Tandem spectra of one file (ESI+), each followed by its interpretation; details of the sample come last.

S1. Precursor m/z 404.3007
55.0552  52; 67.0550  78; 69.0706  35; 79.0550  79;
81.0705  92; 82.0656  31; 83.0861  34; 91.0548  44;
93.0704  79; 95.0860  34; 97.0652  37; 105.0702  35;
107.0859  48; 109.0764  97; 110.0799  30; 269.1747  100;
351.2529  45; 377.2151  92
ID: Composition C21H42NO6+; not identified further. (p = 0.97). CE 27.5.
Peak formulas, by exact mass: m/z 351.2529 C21H35O4+ (loss of 2 H2O + NH3); m/z 107.0859 C8H11+; m/z 105.0702 C8H9+; m/z 97.0652 C6H9O+; m/z 95.0860 C7H11+; m/z 93.0704 C7H9+; m/z 91.0548 C7H7+; m/z 83.0861 C6H11+; m/z 81.0705 C6H9+; m/z 79.0550 C6H7+; m/z 69.0706 C5H9+; m/z 67.0550 C5H7+; m/z 55.0552 C4H7+

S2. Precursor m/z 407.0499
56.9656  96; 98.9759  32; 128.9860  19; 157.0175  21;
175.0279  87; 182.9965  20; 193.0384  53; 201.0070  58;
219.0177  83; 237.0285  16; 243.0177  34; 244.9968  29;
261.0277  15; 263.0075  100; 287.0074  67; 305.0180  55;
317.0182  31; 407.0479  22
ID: Probably not a sample metabolite as such: calcium adduct ion, CaC13H19O12+. (p = 0.83). CE 27.5.

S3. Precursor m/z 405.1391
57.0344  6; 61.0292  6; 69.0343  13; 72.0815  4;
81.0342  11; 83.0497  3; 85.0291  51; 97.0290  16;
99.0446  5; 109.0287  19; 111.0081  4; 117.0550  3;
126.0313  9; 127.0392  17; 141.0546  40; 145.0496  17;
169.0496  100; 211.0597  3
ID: C17H25O11+; most likely C17H24O11 as [M+H]+. No structure assigned. (p = 0.86). CE 27.5.
Peak formulas, by exact mass: m/z 169.0496 C8H9O4+; m/z 145.0496 C6H9O4+; m/z 141.0546 C7H9O3+; m/z 127.0392 C6H7O3+; m/z 111.0081 C5H3O3+; m/z 109.0287 C6H5O2+; m/z 99.0446 C5H7O2+; m/z 97.0290 C5H5O2+; m/z 85.0291 C4H5O2+; m/z 81.0342 C5H5O+; m/z 69.0343 C4H5O+; m/z 61.0292 C2H5O2+; m/z 57.0344 C3H5O+

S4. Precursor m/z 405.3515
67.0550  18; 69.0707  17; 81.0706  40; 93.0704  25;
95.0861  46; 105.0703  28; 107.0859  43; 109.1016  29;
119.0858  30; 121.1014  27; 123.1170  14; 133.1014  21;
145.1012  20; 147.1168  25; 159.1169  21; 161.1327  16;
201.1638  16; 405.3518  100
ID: Low-mass fragments fit 161.1327 C12H17+, 159.1169 C12H15+, 147.1168 C11H15+, 145.1012 C11H13+, 133.1014 C10H13+, 123.1170 C9H15+, 121.1014 C9H13+, 119.0858 C9H11+, 109.1016 C8H13+, 107.0859 C8H11+, 105.0703 C8H9+, 95.0861 C7H11+, 93.0704 C7H9+. CE 27.5.

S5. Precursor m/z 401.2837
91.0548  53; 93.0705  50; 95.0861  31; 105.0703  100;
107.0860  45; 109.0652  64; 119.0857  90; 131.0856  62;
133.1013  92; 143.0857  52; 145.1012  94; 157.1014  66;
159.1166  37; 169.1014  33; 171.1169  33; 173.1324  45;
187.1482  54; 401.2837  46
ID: Formula candidates: C29H37O+ (score 0.80, explains 86%). Assuming C29H37O+: peaks explained: 187.1482 C14H19+, 173.1324 C13H17+, 171.1169 C13H15+, 169.1014 C13H13+, 159.1166 C12H15+, 157.1014 C12H13+, 145.1012 C11H13+, 143.0857 C11H11+, 133.1013 C10H13+, 131.0856 C10H11+, 119.0857 C9H11+, 109.0652 C7H9O+, 107.0860 C8H11+, 105.0703 C8H9+, 95.0861 C7H11+, 93.0705 C7H9+, 91.0548 C7H7+. CE 27.5.

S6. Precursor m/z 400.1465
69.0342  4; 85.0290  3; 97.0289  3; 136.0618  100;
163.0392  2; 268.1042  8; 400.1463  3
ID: [M+H]+ of C15H21N5O8; a weak lead is Nc1ncnc2c1ncn2C1OC(COC2OC(CO)C(O)C2O)C(O)C1O or something close to it. Class: Purine nucleosides. (p = 0.51). CE 27.5.
Chance of each structure for C15H21N5O8 [M+H]+: Nc1ncnc2c1ncn2C1OC(COC2OC(CO)C(O)C2O)C(O)C1O: 34%; Nc1ncnc2c1ncn2C1OC(CO)C(OC2OC(CO)C(O)C2O)C1O: 18%; Nc1ncnc2c1ncn2C1OC(CO)C(O)C1OC1OC(CO)C(O)C1O: 11%; Nc1ncnc2c1ncn2C1OC(COC2OCC(O)C(O)C2O)C(O)C1O: 4%; OCC1OC(Nc2ncnc3c2ncn3C2OC(CO)C(O)C2O)C(O)C1O: 4%; none of these: 29%
Peak formulas, by exact mass: m/z 400.1463 C15H22N5O8+ (precursor); m/z 268.1042 C10H14N5O4+ (loss of C5H8O4); m/z 136.0618 C5H6N5+

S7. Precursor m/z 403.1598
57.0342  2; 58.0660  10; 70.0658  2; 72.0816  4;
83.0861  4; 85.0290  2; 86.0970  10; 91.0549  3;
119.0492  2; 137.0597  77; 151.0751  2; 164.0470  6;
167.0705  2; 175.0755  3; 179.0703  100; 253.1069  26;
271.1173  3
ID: Low-mass fragments fit 137.0597 C8H9O2+, 86.0970 C5H12N+. CE 27.5.

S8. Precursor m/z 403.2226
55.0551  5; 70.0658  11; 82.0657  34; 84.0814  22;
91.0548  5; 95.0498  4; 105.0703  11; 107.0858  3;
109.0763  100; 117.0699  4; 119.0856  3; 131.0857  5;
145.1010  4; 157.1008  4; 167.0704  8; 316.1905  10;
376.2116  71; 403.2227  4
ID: Tentative composition C22H31N2O5+. (p = 0.76). CE 27.5.
Peak formulas, by exact mass: m/z 403.2227 C22H31N2O5+ (precursor); m/z 376.2116 C21H30NO5+ (loss of HCN); m/z 316.1905 C19H26NO3+ (loss of C3H5NO2); m/z 167.0704 C9H11O3+; m/z 157.1008 C12H13+; m/z 131.0857 C10H11+; m/z 109.0763 C6H9N2+; m/z 105.0703 C8H9+; m/z 91.0548 C7H7+; m/z 84.0814 C5H10N+; m/z 82.0657 C5H8N+; m/z 70.0658 C4H8N+; m/z 55.0551 C4H7+

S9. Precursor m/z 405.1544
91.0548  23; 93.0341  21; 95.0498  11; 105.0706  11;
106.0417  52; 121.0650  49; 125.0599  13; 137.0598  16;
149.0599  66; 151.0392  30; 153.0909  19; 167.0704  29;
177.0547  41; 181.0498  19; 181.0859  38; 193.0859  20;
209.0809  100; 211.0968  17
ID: C21H25O8+; most likely C21H24O8 as [M+H]+. No structure assigned. (p = 0.77). CE 27.5.
Peak formulas, by exact mass: m/z 211.0968 C11H15O4+ (loss of C10H10O4); m/z 209.0809 C11H13O4+ (loss of C10H12O4); m/z 193.0859 C11H13O3+; m/z 181.0859 C10H13O3+; m/z 181.0498 C9H9O4+; m/z 177.0547 C10H9O3+; m/z 167.0704 C9H11O3+; m/z 153.0909 C9H13O2+; m/z 151.0392 C8H7O3+; m/z 149.0599 C9H9O2+; m/z 137.0598 C8H9O2+; m/z 125.0599 C7H9O2+; m/z 121.0650 C8H9O+; m/z 106.0417 C7H6O+•; m/z 105.0706 C8H9+; m/z 95.0498 C6H7O+; m/z 93.0341 C6H5O+; m/z 91.0548 C7H7+

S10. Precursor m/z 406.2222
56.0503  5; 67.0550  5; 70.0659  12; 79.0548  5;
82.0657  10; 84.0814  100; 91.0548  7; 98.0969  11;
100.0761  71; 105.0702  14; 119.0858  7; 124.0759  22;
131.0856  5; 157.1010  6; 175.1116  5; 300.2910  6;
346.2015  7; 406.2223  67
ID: Tentative composition C22H32NO6+. (p = 0.86). CE 27.5.
Chance of each structure: Icacine, CN(C)C1COC2C1(C)CCC1C34CCC(O)(OC3)C3(C)C(=O)OC(C5OC521)C43 as [M+H]+: 38%; CCOC(=O)OC[N+]1(C)CCC(OC(=O)C(O)(c2ccccc2)C2CCCC2)C1 as [M]+: 17%; none of these: 45%
Peak formulas, by exact mass: m/z 406.2223 C22H32NO6+ (precursor); m/z 346.2015 C20H28NO4+ (loss of C2H4O2); m/z 175.1116 C12H15O+; m/z 157.1010 C12H13+; m/z 131.0856 C10H11+; m/z 124.0759 C7H10NO+; m/z 119.0858 C9H11+; m/z 105.0702 C8H9+; m/z 100.0761 C5H10NO+; m/z 98.0969 C6H12N+; m/z 91.0548 C7H7+; m/z 84.0814 C5H10N+; m/z 82.0657 C5H8N+; m/z 79.0548 C6H7+; m/z 70.0659 C4H8N+; m/z 67.0550 C5H7+; m/z 56.0503 C3H6N+

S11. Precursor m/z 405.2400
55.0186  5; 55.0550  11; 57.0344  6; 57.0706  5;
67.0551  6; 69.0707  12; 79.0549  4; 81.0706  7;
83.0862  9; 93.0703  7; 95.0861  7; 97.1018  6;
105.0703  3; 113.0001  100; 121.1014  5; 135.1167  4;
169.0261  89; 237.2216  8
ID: Formula candidates: C20H38O6P+ (score 0.40, explains 62%). Low-mass fragments fit 97.1018 C7H13+, 95.0861 C7H11+, 93.0703 C7H9+. CE 27.5.

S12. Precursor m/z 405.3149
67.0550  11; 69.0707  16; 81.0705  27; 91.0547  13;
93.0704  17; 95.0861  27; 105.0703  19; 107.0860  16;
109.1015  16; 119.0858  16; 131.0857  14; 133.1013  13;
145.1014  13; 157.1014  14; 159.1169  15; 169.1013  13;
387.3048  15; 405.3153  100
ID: Tentative composition C29H41O+. (p = 0.69). CE 27.5.
Peak formulas, by exact mass: m/z 405.3153 C29H41O+ (precursor); m/z 387.3048 C29H39+ (loss of H2O); m/z 169.1013 C13H13+; m/z 159.1169 C12H15+; m/z 157.1014 C12H13+; m/z 145.1014 C11H13+; m/z 133.1013 C10H13+; m/z 131.0857 C10H11+; m/z 119.0858 C9H11+; m/z 109.1015 C8H13+; m/z 107.0860 C8H11+; m/z 105.0703 C8H9+; m/z 95.0861 C7H11+; m/z 93.0704 C7H9+; m/z 91.0547 C7H7+; m/z 81.0705 C6H9+; m/z 69.0707 C5H9+; m/z 67.0550 C5H7+

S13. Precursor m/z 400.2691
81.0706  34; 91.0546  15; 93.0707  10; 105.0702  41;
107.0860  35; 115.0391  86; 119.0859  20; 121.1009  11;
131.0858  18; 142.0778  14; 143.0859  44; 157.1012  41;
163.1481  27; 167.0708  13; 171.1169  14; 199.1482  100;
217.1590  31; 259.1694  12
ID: Tentative composition C21H38NO6+. (p = 0.79). CE 27.5.
Peak formulas, by exact mass: m/z 217.1590 C15H21O+ (loss of C6H17NO5); m/z 199.1482 C15H19+; m/z 171.1169 C13H15+; m/z 167.0708 C9H11O3+; m/z 163.1481 C12H19+; m/z 157.1012 C12H13+; m/z 143.0859 C11H11+; m/z 142.0778 C11H10+•; m/z 131.0858 C10H11+; m/z 121.1009 C9H13+; m/z 119.0859 C9H11+; m/z 115.0391 C5H7O3+; m/z 107.0860 C8H11+; m/z 105.0702 C8H9+; m/z 93.0707 C7H9+; m/z 91.0546 C7H7+; m/z 81.0706 C6H9+

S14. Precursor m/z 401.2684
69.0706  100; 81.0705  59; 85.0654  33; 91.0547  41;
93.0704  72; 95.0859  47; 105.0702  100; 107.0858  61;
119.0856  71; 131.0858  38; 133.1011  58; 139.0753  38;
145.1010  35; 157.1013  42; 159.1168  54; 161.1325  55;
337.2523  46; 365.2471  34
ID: Losses from the precursor: 2 H2O to 365.2471, CH2O2 + H2O to 337.2523. Low-mass fragments fit 161.1325 C12H17+, 159.1168 C12H15+, 157.1013 C12H13+, 145.1010 C11H13+, 133.1011 C10H13+, 131.0858 C10H11+, 119.0856 C9H11+, 107.0858 C8H11+, 105.0702 C8H9+, 95.0859 C7H11+, 93.0704 C7H9+, 91.0547 C7H7+, 85.0654 C5H9O+. Often a marker: 91.0547 (benzyl or tropylium); isomers are possible. CE 27.5.

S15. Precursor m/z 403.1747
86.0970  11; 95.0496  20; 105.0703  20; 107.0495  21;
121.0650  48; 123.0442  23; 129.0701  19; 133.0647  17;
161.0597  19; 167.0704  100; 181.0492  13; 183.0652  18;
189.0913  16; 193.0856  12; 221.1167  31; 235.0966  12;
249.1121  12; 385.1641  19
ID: Losses from the precursor: H2O to 385.1641. Low-mass fragments fit 129.0701 C10H9+, 123.0442 C7H7O2+, 121.0650 C8H9O+, 107.0495 C7H7O+, 105.0703 C8H9+, 95.0496 C6H7O+. CE 27.5.

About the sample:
Organism listed for the study: Liriodendron chinense
Instrument: Q Exactive
Title: Reference metabolome of Liriodendron chinense, several tissues, redundant spectra removed
